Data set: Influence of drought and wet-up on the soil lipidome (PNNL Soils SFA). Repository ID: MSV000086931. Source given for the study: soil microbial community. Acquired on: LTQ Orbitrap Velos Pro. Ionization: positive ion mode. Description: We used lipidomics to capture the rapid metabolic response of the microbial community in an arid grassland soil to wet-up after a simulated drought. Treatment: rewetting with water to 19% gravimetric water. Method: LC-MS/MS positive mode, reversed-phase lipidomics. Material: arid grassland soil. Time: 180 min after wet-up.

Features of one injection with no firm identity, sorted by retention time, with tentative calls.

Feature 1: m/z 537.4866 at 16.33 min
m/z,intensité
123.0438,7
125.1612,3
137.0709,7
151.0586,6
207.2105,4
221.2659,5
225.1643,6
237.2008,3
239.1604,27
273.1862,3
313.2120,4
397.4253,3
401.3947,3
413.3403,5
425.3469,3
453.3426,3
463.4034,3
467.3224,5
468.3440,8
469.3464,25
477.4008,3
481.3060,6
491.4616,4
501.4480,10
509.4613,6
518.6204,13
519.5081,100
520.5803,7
Best ion formula, uncertain: C34H65O4+.

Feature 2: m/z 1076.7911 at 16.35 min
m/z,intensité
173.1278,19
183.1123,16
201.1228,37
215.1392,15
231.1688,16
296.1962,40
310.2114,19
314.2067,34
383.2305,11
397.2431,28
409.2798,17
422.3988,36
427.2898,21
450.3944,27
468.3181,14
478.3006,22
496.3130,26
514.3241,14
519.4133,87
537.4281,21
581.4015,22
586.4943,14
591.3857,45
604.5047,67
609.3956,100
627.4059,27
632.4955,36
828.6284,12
Fragments with one fitting formula: 173.1278 C8H17N2O2+.

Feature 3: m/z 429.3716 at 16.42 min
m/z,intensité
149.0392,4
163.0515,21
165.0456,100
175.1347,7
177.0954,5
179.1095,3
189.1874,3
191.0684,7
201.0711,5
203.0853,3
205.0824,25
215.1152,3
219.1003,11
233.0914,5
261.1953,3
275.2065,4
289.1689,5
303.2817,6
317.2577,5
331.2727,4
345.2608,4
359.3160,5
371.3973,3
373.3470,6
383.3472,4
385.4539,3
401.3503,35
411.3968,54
Ion formula C29H49O2+; adduct and structure open. A better scan would help confirm this. Some main peaks are unassigned, so the spectrum may be mixed.

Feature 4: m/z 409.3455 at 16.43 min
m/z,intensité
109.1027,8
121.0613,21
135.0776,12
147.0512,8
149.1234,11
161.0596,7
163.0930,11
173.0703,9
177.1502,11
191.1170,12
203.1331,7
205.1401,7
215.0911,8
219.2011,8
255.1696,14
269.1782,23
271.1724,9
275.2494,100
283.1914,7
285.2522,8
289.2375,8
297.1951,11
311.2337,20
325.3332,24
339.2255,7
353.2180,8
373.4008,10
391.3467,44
Ion formula C29H45O+; adduct and structure open. A better scan would help confirm this. Some main peaks are unassigned, so the spectrum may be mixed.

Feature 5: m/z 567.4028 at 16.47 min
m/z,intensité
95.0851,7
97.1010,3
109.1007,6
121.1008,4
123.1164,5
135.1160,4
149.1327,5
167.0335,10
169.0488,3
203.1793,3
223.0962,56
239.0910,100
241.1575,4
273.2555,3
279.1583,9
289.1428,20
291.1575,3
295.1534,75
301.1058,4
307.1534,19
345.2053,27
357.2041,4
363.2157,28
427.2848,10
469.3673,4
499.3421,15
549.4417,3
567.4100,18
Tentatively Furoadhyperforin B, CCC(C)C(=O)C12C(=O)C3=C(OC(C(C)(C)O)C3)C(CC=C(C)C)(CC(CC=C(C)C)C1(C)CCC=C(C)C)C2=O or a related isomer (C36H54O5, [M+H]+). Estimated probability 0.52.
Peak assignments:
  499.3421: C31H47O5+ loss of C5H8
  427.2848: C27H39O4+
  363.2157: C21H31O5+
  357.2041: C22H29O4+
  345.2053: C21H29O4+
  307.1534: C17H23O5+
  301.1058: C17H17O5+
  295.1534: C16H23O5+
  289.1428: C17H21O4+
  279.1583: C16H23O4+
  239.0910: C12H15O5+
  223.0962: C12H15O4+
  167.0335: C8H7O4+
  149.1327: C11H17+
  123.1164: C9H15+
  109.1007: C8H13+
  95.0851: C7H11+

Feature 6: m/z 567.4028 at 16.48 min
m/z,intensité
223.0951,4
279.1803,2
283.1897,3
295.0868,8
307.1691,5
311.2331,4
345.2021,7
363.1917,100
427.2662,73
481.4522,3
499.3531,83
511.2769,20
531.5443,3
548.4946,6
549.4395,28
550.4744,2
Ion formula C36H55O5+; adduct and structure open. A better scan would help confirm this. Some main peaks are unassigned, so the spectrum may be mixed.

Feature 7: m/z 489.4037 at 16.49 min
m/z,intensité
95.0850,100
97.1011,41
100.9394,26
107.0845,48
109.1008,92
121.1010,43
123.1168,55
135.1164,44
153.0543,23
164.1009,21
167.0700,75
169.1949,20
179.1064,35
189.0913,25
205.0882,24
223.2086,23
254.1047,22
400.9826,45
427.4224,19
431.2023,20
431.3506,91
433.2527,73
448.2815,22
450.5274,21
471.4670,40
Best ion formula, uncertain: C30H53N2O3+. A better scan would help confirm this. Estimated probability 0.80.
Peak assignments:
  431.3506: C28H47O3+ loss of C2H6N2
  189.0913: C12H13O2+
  179.1064: C11H15O2+
  169.1949: C12H25+
  167.0700: C9H11O3+
  153.0543: C8H9O3+
  135.1164: C10H15+
  123.1168: C9H15+
  121.1010: C9H13+
  109.1008: C8H13+
  107.0845: C8H11+
  97.1011: C7H13+
  95.0850: C7H11+

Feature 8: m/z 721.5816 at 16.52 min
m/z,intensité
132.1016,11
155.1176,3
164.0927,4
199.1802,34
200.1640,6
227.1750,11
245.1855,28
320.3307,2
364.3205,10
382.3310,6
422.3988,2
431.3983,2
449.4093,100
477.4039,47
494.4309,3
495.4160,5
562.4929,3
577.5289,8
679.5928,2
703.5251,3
Ranked ion formulas (unconfirmed): C41H77N4O6+ 0.18. Fragments with one fitting formula: 132.1016 C6H14NO2+.

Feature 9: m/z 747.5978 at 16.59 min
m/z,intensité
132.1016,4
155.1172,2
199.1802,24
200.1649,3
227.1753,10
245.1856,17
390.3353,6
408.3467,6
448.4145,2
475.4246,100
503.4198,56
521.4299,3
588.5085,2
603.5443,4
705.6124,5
Ranked ion formulas (unconfirmed): C41H84N2O7P+ 0.61. If right, neutral C41H83N2O7P, [M+H]+. If C41H84N2O7P+: fragment formulas: 503.4198 C29H60O4P+, 475.4246 C28H60O3P+, 408.3467 C25H46NO3+, 390.3353 C25H44NO2+, 245.1856 C12H25N2O3+, 227.1753 C12H23N2O2+, 199.1802 C11H23N2O+, 132.1016 C6H14NO2+.

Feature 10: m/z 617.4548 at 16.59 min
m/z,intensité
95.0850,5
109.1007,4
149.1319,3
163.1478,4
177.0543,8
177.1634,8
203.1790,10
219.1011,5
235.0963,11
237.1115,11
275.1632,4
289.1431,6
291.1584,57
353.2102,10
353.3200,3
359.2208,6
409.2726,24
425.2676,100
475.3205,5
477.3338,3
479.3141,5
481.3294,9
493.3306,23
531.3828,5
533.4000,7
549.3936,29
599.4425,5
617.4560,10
Ranked ion formulas (unconfirmed): C41H61O4+ 0.89. If right, neutral C41H60O4, [M+H]+. If C41H61O4+: fragment formulas: 599.4425 C41H59O3+, 549.3936 C36H53O4+, 531.3828 C36H51O3+, 493.3306 C32H45O4+, 481.3294 C31H45O4+, 479.3141 C31H43O4+, 475.3205 C32H43O3+, 425.2676 C27H37O4+, 409.2726 C27H37O3+, 359.2208 C22H31O4+, 353.2102 C23H29O3+, 291.1584 C17H23O4+, 289.1431 C17H21O4+, 275.1632 C17H23O3+, 237.1115 C13H17O4+, 235.0963 C13H15O4+, 219.1011 C13H15O3+, 203.1790 C15H23+, 177.1634 C13H21+, 177.0543 C10H9O3+, 109.1007 C8H13+, 95.0850 C7H11+. Mass differences fit C5H8 to 549.3936.

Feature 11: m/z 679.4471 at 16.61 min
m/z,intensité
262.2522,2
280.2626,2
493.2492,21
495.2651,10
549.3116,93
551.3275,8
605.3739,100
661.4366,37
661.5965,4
Ranked ion formulas (unconfirmed): C32H63N4O11+ 0.14. Mass differences fit H2O to 661.4366.

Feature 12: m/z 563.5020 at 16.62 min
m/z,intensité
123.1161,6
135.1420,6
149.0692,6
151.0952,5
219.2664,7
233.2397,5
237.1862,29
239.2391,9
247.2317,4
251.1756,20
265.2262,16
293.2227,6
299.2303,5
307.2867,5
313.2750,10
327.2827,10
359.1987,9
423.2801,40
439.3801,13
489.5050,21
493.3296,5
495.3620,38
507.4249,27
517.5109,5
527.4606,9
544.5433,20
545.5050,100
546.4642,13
Ion formula C36H67O4+; adduct and structure open. A better scan would help confirm this.

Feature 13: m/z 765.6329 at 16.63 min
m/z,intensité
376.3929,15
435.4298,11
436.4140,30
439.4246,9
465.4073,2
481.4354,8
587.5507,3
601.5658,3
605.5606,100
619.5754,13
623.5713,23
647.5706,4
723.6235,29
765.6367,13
Mass differences fit C2H2O to 723.6235, C6H10O4 to 619.5754.

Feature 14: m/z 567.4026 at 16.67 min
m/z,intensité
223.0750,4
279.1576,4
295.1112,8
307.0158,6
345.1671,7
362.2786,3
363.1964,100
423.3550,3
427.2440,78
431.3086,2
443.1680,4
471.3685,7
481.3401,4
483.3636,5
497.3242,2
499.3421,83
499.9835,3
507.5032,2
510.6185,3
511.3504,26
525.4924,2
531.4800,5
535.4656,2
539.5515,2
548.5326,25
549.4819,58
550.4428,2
Ion formula C36H55O5+; adduct and structure open. A better scan would help confirm this.

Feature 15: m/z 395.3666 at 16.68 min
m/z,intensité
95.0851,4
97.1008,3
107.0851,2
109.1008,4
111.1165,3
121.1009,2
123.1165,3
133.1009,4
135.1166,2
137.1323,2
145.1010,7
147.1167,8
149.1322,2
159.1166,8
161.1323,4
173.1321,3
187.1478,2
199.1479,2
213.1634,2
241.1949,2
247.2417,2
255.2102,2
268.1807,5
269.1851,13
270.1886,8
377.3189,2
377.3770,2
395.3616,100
Fragments with one fitting formula: 173.1321 C13H17+, 161.1323 C12H17+, 159.1166 C12H15+, 149.1322 C11H17+, 147.1167 C11H15+, 145.1010 C11H13+, 137.1323 C10H17+, 135.1166 C10H15+, 133.1009 C10H13+, 123.1165 C9H15+, 121.1009 C9H13+, 111.1165 C8H15+, 109.1008 C8H13+, 107.0851 C8H11+, 97.1008 C7H13+, 95.0851 C7H11+.

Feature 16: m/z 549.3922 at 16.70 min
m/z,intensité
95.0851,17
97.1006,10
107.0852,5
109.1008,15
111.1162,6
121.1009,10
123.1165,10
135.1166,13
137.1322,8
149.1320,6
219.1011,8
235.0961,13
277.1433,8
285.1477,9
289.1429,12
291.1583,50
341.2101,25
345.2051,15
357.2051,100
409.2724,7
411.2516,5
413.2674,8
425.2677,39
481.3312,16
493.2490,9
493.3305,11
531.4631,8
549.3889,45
Best ion formula, uncertain: C36H53O4+. Estimated probability 0.79.
Peak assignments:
  549.3889: C36H53O4+ precursor
  493.3305: C32H45O4+ loss of C4H8
  481.3312: C31H45O4+ loss of C5H8
  425.2677: C27H37O4+
  413.2674: C26H37O4+
  411.2516: C26H35O4+
  409.2724: C27H37O3+
  357.2051: C22H29O4+
  345.2051: C21H29O4+
  341.2101: C22H29O3+
  291.1583: C17H23O4+
  289.1429: C17H21O4+
  285.1477: C18H21O3+
  277.1433: C16H21O4+
  235.0961: C13H15O4+
  219.1011: C13H15O3+
  149.1320: C11H17+
  137.1322: C10H17+
  135.1166: C10H15+
  123.1165: C9H15+
  121.1009: C9H13+
  111.1162: C8H15+
  109.1008: C8H13+
  107.0852: C8H11+
  97.1006: C7H13+
  95.0851: C7H11+

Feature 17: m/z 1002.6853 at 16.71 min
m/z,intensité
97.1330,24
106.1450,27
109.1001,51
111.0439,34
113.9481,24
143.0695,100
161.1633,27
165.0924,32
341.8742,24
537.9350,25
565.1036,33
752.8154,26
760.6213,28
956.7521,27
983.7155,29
Fragments with one fitting formula: 143.0695 C7H11O3+, 111.0439 C6H7O2+.

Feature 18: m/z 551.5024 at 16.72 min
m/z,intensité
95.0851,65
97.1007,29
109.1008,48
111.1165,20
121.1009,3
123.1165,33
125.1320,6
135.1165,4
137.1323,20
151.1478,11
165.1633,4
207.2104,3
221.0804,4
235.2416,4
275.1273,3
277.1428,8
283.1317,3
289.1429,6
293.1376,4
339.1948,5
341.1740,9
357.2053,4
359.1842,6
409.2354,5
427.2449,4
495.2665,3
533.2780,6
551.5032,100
Ion formula C35H67O4+; adduct and structure open. Class: Glycerolipids. Estimated probability 1.00.
Peak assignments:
  551.5032: C35H67O4+ precursor
  235.2416: C17H31+
  207.2104: C15H27+
  165.1633: C12H21+
  151.1478: C11H19+
  137.1323: C10H17+
  135.1165: C10H15+
  125.1320: C9H17+
  123.1165: C9H15+
  121.1009: C9H13+
  111.1165: C8H15+
  109.1008: C8H13+
  97.1007: C7H13+
  95.0851: C7H11+

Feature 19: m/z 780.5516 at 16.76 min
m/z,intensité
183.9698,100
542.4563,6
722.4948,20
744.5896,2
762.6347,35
Best ion formula, uncertain: C44H79NO8P+. A better scan would help confirm this. Some main peaks are unassigned, so the spectrum may be mixed.
